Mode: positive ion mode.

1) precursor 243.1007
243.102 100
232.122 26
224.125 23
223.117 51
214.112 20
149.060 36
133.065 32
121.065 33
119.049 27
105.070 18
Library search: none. Formula: undetermined. Fragments with one fitting formula: 105.070 C8H9+. Eluted at 247 s.

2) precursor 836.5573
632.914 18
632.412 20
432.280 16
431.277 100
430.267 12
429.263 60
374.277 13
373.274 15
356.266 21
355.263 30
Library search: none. Formula: undetermined. Eluted at 248 s.

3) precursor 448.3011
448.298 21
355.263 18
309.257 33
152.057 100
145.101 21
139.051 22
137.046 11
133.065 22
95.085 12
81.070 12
Tentative composition C24H43NNaO5+. Another ion of the same compound would help confirm this. Confidence 0.82. Eluted at 254 s.
Assigned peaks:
  81.070 = C6H9+
  95.085 = C7H11+
  133.065 = C9H9O+
  145.101 = C11H13+

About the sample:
Organism or sample type: Mus musculus
Mass spectrometer: Q-Exactive
Preparation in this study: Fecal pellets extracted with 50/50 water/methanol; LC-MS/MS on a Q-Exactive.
This injection: genotype: LDLR knockout; treatment: room air control; extract: 50/50 water/methanol; latitude and longitude as deposited: 32.84 N, 117.26 W; material: feces; cage: 3; medium: high-fat diet; time: collection 10; setting: On counter; dose: 8 weeks
Title: Mouse Fecal Metabolites
Repository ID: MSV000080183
